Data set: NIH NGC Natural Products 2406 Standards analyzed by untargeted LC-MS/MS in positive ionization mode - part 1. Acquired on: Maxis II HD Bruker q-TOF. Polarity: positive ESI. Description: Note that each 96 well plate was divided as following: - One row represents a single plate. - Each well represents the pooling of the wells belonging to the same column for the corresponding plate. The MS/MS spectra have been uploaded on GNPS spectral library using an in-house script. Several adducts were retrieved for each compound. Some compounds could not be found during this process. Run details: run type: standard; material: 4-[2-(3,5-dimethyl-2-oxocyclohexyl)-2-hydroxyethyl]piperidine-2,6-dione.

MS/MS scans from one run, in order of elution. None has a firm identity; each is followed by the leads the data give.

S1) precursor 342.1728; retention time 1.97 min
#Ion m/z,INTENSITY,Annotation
179.0860,10,C14H11+
190.0787,9,
191.0840,18,C15H11+
219.0799,14,
222.0670,27,
237.0893,27,C16H13O2+
239.0705,9,C15H11O3+
265.0840,67,C17H13O3+
267.0625,11,
282.0854,26,
297.1111,85,C18H17O4+
298.1133,12,
299.1278,10,C18H19O4+
342.1683,100,C20H24NO4+ (precursor)
-> Tentative composition C20H24NO4+.

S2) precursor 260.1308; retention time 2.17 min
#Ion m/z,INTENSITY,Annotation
131.0508,10,C9H7O+
132.0580,14,
147.0705,4,
158.0594,7,C10H8NO+
159.0670,11,
173.0839,32,
174.0901,10,
182.0830,6,C9H12NO3+
184.0756,9,C12H10NO+
186.0921,25,C12H12NO+
200.1061,17,C13H14NO+
214.1174,4,
242.1166,26,C15H16NO2+
260.1300,100,C15H18NO3+ (precursor)
-> Tentative composition C15H18NO3+.
Possible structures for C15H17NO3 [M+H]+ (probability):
- 5-(1-methyl-4-oxoquinolin-2-yl)pentanoic acid, Cn1c(CCCCC(=O)O)cc(=O)c2ccccc21 (40%)
- not listed (60%)

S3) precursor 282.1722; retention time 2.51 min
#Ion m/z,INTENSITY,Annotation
107.0491,21,C7H7O+
123.0806,56,C8H11O+
142.0780,21,
157.1020,57,C12H13+
159.1170,39,C12H15+
185.0975,32,C13H13O+
187.1130,39,C13H15O+
205.1230,55,C13H17O2+
219.1389,26,C14H19O2+
229.1234,84,C15H17O2+
246.1522,32,
247.1344,100,C15H19O3+
264.1596,22,C15H22NO3+
265.1440,25,C15H21O4+
-> [M+H]+ of C15H23NO4; best candidate, uncertain: Cycloheximide, CC1CC(C)C(=O)C(C(O)CC2CC(=O)NC(=O)C2)C1.
Possible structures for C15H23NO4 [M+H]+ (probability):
- Cycloheximide, CC1CC(C)C(=O)C(C(O)CC2CC(=O)NC(=O)C2)C1 (52%)
- CC1CC(=CCC(CC(N)=O)CC(=O)O)C(=O)C(C)C1 (18%)
- CC1CC(C)C(=O)C(C2CC(CC(N)=O)CC(=O)O2)C1 (10%)
- CC1CC(C)C(C(O)CC2CC(=O)NC(=O)C2)CC1=O (7%)
- not listed (13%)

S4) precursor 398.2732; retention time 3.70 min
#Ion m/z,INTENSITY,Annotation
173.0839,53,
186.0914,100,C12H12NO+
187.0972,16,
200.1078,8,C13H14NO+
228.1382,6,C15H18NO+
268.1700,8,C18H22NO+
270.1494,51,C17H20NO2+
271.1533,8,
280.1710,6,C19H22NO+
310.1822,5,C20H24NO2+
362.2478,7,C25H32NO+
364.2636,22,
380.2583,51,C25H34NO2+
381.2625,10,
-> Ion C25H36NO3+, likely [M+H]+ of C25H35NO3; structure open. Likely class: Quinolines and derivatives.
Possible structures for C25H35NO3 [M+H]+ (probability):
- CCCCCC=CC=CC(CCCCCc1cc(=O)c2ccccc2n1C)OO (in silico) (8%)
- CCCCCC1OC1C=CC(O)CCCCCc1cc(=O)c2ccccc2n1C (in silico) (4%)
- not listed (88%)

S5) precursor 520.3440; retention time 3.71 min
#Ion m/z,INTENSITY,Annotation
86.0984,15,
104.1079,32,C5H14NO+
124.9995,5,C2H6O4P+
142.0776,5,
143.0071,5,
184.0733,100,C5H15NO4P+
186.0714,4,
227.0632,6,
343.1195,7,
361.2652,4,
366.2962,7,
434.3152,5,
502.3203,10,
520.3403,40,C26H51NO7P+ (precursor)
-> A weak lead: LPC 18:2, C26H50NO7P, [M+H]+.

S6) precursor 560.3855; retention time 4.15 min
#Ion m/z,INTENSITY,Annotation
71.0850,26,C5H11+
87.0434,41,C4H7O2+
103.0389,100,C4H7O3+
121.0655,26,C8H9O+
131.0685,30,C6H11O3+
133.0879,37,
135.0803,53,C9H11O+
147.0617,37,
165.0901,30,C10H13O2+
175.0970,34,C8H15O4+
247.2046,74,C17H27O+
291.2290,91,C19H31O2+
417.2136,57,C20H33O9+
543.3603,50,
-> Tentative composition C29H54NO9+. This scan alone may not settle the call.

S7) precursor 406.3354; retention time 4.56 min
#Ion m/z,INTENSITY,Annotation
91.0552,7,C7H7+
119.0510,4,C8H7O+
135.0689,11,
150.0914,100,C9H12NO+
151.0941,13,
186.0896,2,
388.3205,28,C25H42NO2+
389.3248,4,
-> Tentative composition C25H44NO3+.
Possible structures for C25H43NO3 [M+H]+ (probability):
- [3-[1-hydroxy-2-(methylamino)ethyl]phenyl] hexadecanoate, CCCCCCCCCCCCCCCC(=O)Oc1cccc(C(O)CNC)c1 (13%)
- not listed (87%)

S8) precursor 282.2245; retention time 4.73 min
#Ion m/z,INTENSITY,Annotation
106.0633,23,C7H8N+
120.0794,7,C8H10N+
133.0870,4,
133.9135,9,
134.0972,100,C9H12N+
153.9412,9,
155.0754,8,
169.0775,11,
170.0954,5,C12H12N+
210.1242,13,
211.1366,13,
233.1371,5,
282.2228,100,C20H28N+ (precursor)
-> [M+H]+ of C20H27N; best candidate, uncertain: N-phenyl-4-(2,4,4-trimethylpentan-2-yl)aniline, CC(C)(C)CC(C)(C)c1ccc(Nc2ccccc2)cc1. Likely class: Benzene and substituted derivatives.
Possible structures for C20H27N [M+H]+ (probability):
- N-phenyl-4-(2,4,4-trimethylpentan-2-yl)aniline, CC(C)(C)CC(C)(C)c1ccc(Nc2ccccc2)cc1 (54%)
- DBDPA, CC(C)(C)c1ccc(Nc2ccc(C(C)(C)C)cc2)cc1 (10%)
- 4-(2-methylheptan-2-yl)-N-phenylaniline, CCCCCC(C)(C)c1ccc(Nc2ccccc2)cc1 (6%)
- not listed (30%)

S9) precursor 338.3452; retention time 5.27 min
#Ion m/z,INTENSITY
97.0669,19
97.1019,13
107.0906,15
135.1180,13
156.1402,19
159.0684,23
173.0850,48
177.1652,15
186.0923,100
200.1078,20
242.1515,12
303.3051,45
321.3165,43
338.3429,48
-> Composition C22H44NO+; not identified further. This scan alone may not settle the call.

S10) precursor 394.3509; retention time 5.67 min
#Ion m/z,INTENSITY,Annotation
106.0667,2,C7H8N+
134.0970,61,C9H12N+
135.1004,6,
251.1631,3,
322.2534,6,C23H32N+ from *C(C)(C)c1ccc(Nc2ccc(C(C)(C)CC(C)(C)C)cc2)cc1
323.2581,8,
394.3480,100,C28H44N+ (precursor)
-> Likely DODPA, CC(C)(C)CC(C)(C)c1ccc(Nc2ccc(C(C)(C)CC(C)(C)C)cc2)cc1 (C28H43N, [M+H]+).
Possible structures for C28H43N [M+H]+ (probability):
- DODPA, CC(C)(C)CC(C)(C)c1ccc(Nc2ccc(C(C)(C)CC(C)(C)C)cc2)cc1 (79%)
- not listed (21%)

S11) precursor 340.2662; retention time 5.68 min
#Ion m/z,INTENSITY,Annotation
74.0488,3,
84.0796,2,C5H10N+
106.0647,2,C7H8N+
171.9900,3,
173.0847,19,
186.0606,2,
186.0919,53,C12H12NO+
187.0988,14,
199.9655,2,
200.1072,8,C13H14NO+
213.1109,2,
242.1635,2,
286.2197,3,C19H28NO+
340.2641,100,C23H34NO+ (precursor)
-> Ion C23H34NO+, likely [M+H]+ of C23H33NO; structure open. Likely class: Quinolines and derivatives.
Possible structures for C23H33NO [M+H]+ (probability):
- 1-methyl-2-[(Z)-tridec-7-enyl]quinolin-4-one, CCCCCC=CCCCCCCc1cc(=O)c2ccccc2n1C (30%)
- not listed (70%)

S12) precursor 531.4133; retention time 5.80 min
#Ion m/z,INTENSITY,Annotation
71.0848,6,C5H11+
73.0293,15,C3H5O2+
85.1035,17,
105.0016,100,C3H5O2S+
123.0138,8,
128.1391,5,
167.1791,7,C12H23+
169.1984,5,
273.1724,7,C14H25O5+
273.2011,6,
291.1999,18,C15H31O3S+
345.2094,40,C18H33O4S+
346.2113,11,
400.6857,5,
-> Tentatively CCCCCCCCCCCCOC(=O)CCSCCC(=O)OCCCCCCC(O)CCCCC or a related isomer (C30H58O5S, [M+H]+). This scan alone may not settle the call.
Possible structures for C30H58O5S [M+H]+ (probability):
- Didodecyl 3,3'-sulphinylbispropionate, CCCCCCCCCCCCOC(=O)CC[S+]([O-])CCC(=O)OCCCCCCCCCCCC (18%)
- CCCCCCCCCCCCOC(=O)CCSCC(O)C(=O)OCCCCCCCCCCCC (6%)
- CCCCCCCCCCCCOC(=O)CCSCCC(=O)OCCCCCCC(O)CCCCC (3%)
- not listed (73%)

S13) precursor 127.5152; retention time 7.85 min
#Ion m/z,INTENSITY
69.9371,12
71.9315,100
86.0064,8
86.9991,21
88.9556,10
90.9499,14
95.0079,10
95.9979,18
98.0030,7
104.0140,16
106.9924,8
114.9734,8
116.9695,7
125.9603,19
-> Reads as inorganic or metal-containing ion. This scan alone may not settle the call.

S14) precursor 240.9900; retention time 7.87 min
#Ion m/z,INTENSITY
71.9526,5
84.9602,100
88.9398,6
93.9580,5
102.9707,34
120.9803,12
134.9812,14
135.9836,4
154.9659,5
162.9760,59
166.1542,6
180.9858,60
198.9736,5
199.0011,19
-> Reads as inorganic or metal-containing ion.

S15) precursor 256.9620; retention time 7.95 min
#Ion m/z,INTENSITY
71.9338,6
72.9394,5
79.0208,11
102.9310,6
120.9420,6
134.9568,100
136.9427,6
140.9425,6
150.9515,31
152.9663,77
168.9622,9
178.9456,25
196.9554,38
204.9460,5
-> Reads as inorganic or metal-containing ion.

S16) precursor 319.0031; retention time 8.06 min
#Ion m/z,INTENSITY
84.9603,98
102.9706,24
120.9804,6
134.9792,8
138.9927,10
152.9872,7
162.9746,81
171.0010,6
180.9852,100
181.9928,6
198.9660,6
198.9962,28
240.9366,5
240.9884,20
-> Reads as inorganic or metal-containing ion.
